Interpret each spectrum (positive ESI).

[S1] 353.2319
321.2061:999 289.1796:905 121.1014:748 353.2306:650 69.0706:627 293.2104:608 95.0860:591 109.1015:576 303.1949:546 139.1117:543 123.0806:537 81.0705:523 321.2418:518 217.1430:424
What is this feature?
Likely formula C20H32O5 ([M+H]+, ion C20H33O5+). RT 10.3 min.
Assigned peaks: 69.0706 = C5H9+ | 81.0705 = C6H9+ | 95.0860 = C7H11+ | 109.1015 = C8H13+ | 121.1014 = C9H13+ | 123.0806 = C8H11O+ | 139.1117 = C9H15O+ | 217.1430 = C11H21O4+ | 289.1796 = C18H25O3+ (loss of C2H8O2) | 321.2061 = C19H29O4+ (loss of CH4O) | 353.2306 = precursor

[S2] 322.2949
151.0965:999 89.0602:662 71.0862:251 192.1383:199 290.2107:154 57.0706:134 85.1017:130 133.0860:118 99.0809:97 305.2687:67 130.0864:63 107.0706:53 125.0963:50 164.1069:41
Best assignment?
Tentatively 2-[2-(2-undecoxyethoxy)ethoxy]ethanol, CCCCCCCCCCCOCCOCCOCCO or a related isomer (C17H36O4, [M+NH4]+). Class: Organooxygen compounds. RT 10.5 min.
Assigned peaks: 57.0706 = C4H9+ | 71.0862 = C5H11+ | 85.1017 = C6H13+ | 99.0809 = C6H11O+ | 107.0706 = C4H11O3+ | 125.0963 = C8H13O+ | 151.0965 = C6H15O4+ | 305.2687 = C17H37O4+ (loss of NH3)
Structure candidates for C17H36O4 [M+NH4]+, most likely first: 2-[2-(2-undecoxyethoxy)ethoxy]ethanol, CCCCCCCCCCCOCCOCCOCCO, p=70% | other, p=30%

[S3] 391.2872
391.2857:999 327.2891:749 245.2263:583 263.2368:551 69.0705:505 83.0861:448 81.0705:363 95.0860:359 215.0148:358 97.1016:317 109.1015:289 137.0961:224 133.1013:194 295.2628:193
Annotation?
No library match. Tentative formulas, best first: C21H43O4S+, score 0.33. Low-mass fragments fit 137.0961 C9H13O+, 133.1013 C10H13+, 109.1015 C8H13+, 97.1016 C7H13+, 95.0860 C7H11+, 83.0861 C6H11+, 81.0705 C6H9+. RT 10.7 min.

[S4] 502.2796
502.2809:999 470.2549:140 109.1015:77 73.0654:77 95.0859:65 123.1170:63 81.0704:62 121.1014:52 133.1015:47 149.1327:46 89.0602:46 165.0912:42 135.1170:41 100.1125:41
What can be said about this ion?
Tentative composition C28H40NO7+. RT 10.7 min.
Assigned peaks: 73.0654 = C4H9O+ | 81.0704 = C6H9+ | 95.0859 = C7H11+ | 100.1125 = C6H14N+ | 109.1015 = C8H13+ | 121.1014 = C9H13+ | 123.1170 = C9H15+ | 133.1015 = C10H13+ | 135.1170 = C10H15+ | 149.1327 = C11H17+ | 165.0912 = C10H13O2+ | 470.2549 = C27H36NO6+ (loss of CH4O) | 502.2809 = precursor

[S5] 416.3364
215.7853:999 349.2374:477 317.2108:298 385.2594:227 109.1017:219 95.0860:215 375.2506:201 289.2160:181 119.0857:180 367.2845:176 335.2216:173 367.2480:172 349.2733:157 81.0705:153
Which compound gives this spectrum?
Ion formula C23H46NO5+; adduct and structure open. This scan alone may not settle the call. RT 10.7 min.

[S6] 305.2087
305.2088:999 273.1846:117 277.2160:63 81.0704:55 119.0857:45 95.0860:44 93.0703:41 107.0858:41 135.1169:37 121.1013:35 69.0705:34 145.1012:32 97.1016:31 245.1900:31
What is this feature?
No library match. No confident formula. Low-mass fragments fit 135.1169 C10H15+, 121.1013 C9H13+, 107.0858 C8H11+, 97.1016 C7H13+, 95.0860 C7H11+, 93.0703 C7H9+, 81.0704 C6H9+. RT 10.6 min.

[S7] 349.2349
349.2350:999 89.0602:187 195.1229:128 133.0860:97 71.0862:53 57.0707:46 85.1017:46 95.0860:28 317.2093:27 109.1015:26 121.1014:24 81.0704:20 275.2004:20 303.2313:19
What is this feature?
Likely formula C19H34O4 ([M+Na]+, ion C19H34NaO4+). This ion alone may not settle the call. RT 10.5 min.
Assigned peaks: 57.0707 = C4H9+ | 71.0862 = C5H11+ | 81.0704 = C6H9+ | 85.1017 = C6H13+ | 95.0860 = C7H11+ | 109.1015 = C8H13+ | 121.1014 = C9H13+ | 275.2004 = C18H27O2+ (loss of CH7NaO2) | 317.2093 = C18H30NaO3+ (loss of CH4O) | 349.2350 = precursor

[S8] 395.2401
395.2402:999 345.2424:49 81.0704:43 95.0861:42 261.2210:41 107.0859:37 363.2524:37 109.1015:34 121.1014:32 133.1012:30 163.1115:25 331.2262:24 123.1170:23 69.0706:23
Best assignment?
Tentative composition C20H36NaO6+. This ion alone may not settle the call. RT 10.6 min.
Assigned peaks: 69.0706 = C5H9+ | 81.0704 = C6H9+ | 95.0861 = C7H11+ | 107.0859 = C8H11+ | 109.1015 = C8H13+ | 121.1014 = C9H13+ | 123.1170 = C9H15+ | 133.1012 = C10H13+ | 163.1115 = C11H15O+ | 261.2210 = C18H29O+ | 395.2402 = precursor

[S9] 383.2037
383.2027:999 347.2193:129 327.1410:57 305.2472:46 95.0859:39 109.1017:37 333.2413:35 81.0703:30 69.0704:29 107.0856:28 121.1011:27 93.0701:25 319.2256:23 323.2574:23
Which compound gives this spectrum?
Ion formula C18H32NaO7+; adduct and structure open. This ion alone may not settle the call. RT 10.2 min.
Assigned peaks: 69.0704 = C5H9+ | 81.0703 = C6H9+ | 93.0701 = C7H9+ | 95.0859 = C7H11+ | 107.0856 = C8H11+ | 109.1017 = C8H13+ | 121.1011 = C9H13+ | 327.1410 = C14H24NaO7+ (loss of C4H8) | 383.2027 = precursor

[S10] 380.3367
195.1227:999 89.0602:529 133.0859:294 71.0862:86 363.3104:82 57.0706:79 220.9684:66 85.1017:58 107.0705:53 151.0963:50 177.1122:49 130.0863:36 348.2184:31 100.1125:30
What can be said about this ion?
[M+NH4]+ of C20H42O5; probably 3,6,9,12-Tetraoxatetracosan-1-ol, CCCCCCCCCCCCOCCOCCOCCOCCO or a near isomer. RT 10.5 min.
Assigned peaks: 57.0706 = C4H9+ | 71.0862 = C5H11+ | 85.1017 = C6H13+ | 107.0705 = C4H11O3+ | 151.0963 = C6H15O4+ | 195.1227 = C8H19O5+ | 363.3104 = C20H43O5+ (loss of NH3)
Structure candidates for C20H42O5 [M+NH4]+, most likely first: 3,6,9,12-Tetraoxatetracosan-1-ol, CCCCCCCCCCCCOCCOCCOCCOCCO, p=74% | 2-[2-[2-[2-(3-methylundecoxy)ethoxy]ethoxy]ethoxy]ethanol, CCCCCCCCC(C)CCOCCOCCOCCOCCO, p=3% | other, p=23%

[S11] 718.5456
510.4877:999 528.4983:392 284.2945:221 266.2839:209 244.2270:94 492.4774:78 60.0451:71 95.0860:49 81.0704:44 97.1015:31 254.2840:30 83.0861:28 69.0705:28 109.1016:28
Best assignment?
Likely formula C39H75NO10 ([M+H]+, ion C39H76NO10+). Class: Sphingolipids. RT 10.6 min.
Assigned peaks: 60.0451 = C2H6NO+ | 81.0704 = C6H9+ | 95.0860 = C7H11+ | 244.2270 = C14H30NO2+ | 266.2839 = C18H36N+ | 284.2945 = C18H38NO+ | 492.4774 = C32H62NO2+ | 510.4877 = C32H64NO3+ | 528.4983 = C32H66NO4+
Structure candidates for C39H75NO10 [M+H]+, most likely first: CCCCCCCCCCCCCCCC(O)C(COC1OC(C(=O)OC)C(O)C(O)C1O)NC(=O)C(O)CCCCCCCCCCCC, p=16% | other, p=84%

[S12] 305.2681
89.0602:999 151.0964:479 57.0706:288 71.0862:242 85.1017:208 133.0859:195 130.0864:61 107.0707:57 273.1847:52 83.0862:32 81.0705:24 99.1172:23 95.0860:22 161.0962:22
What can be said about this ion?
[M+H]+ of C17H36O4; probably 2-[2-(2-undecoxyethoxy)ethoxy]ethanol, CCCCCCCCCCCOCCOCCOCCO or a near isomer. RT 10.5 min.
Assigned peaks: 57.0706 = C4H9+ | 71.0862 = C5H11+ | 85.1017 = C6H13+ | 107.0707 = C4H11O3+ | 151.0964 = C6H15O4+
Structure candidates for C17H36O4 [M+H]+, most likely first: 2-[2-(2-undecoxyethoxy)ethoxy]ethanol, CCCCCCCCCCCOCCOCCOCCO, p=71% | 2-[2-[2-(2-methyldecoxy)ethoxy]ethoxy]ethanol, CCCCCCCCC(C)COCCOCCOCCO, p=4% | other, p=25%

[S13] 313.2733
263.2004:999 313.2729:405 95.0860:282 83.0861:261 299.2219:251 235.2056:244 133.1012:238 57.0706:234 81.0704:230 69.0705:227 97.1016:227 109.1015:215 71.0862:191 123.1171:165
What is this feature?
Ion formula C19H37O3+; adduct and structure open. Class: Glycerolipids. This scan alone may not settle the call. RT 10.3 min.
Assigned peaks: 57.0706 = C4H9+ | 69.0705 = C5H9+ | 71.0862 = C5H11+ | 81.0704 = C6H9+ | 83.0861 = C6H11+ | 95.0860 = C7H11+ | 97.1016 = C7H13+ | 109.1015 = C8H13+ | 123.1171 = C9H15+ | 133.1012 = C10H13+ | 235.2056 = C16H27O+ (loss of C3H10O2) | 313.2729 = precursor

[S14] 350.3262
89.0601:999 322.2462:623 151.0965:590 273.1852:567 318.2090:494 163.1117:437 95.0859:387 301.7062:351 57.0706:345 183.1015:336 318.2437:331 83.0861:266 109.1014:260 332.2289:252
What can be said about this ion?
Tentative composition C19H44NO4+. RT 10.5 min.

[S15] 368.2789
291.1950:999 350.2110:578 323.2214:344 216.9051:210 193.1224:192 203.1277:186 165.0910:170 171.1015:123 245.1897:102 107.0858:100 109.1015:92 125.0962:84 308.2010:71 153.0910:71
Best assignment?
Likely formula C21H34O4 ([M+NH4]+, ion C21H38NO4+). RT 10.6 min.
Assigned peaks: 107.0858 = C8H11+ | 109.1015 = C8H13+ | 125.0962 = C8H13O+ | 153.0910 = C9H13O2+ | 165.0910 = C10H13O2+ | 171.1015 = C9H15O3+ | 193.1224 = C12H17O2+ | 203.1277 = C10H19O4+ | 291.1950 = C18H27O3+ (loss of C3H11NO) | 323.2214 = C19H31O4+ (loss of C2H7N)

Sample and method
Source given for the study: environmental samples
Preparation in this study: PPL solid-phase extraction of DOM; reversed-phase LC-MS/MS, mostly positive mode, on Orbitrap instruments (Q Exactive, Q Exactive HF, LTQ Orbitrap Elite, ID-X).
Method: laboratory 8
Material: algae extract 15% in marine DOM
Extract: PPL solid-phase extraction
Data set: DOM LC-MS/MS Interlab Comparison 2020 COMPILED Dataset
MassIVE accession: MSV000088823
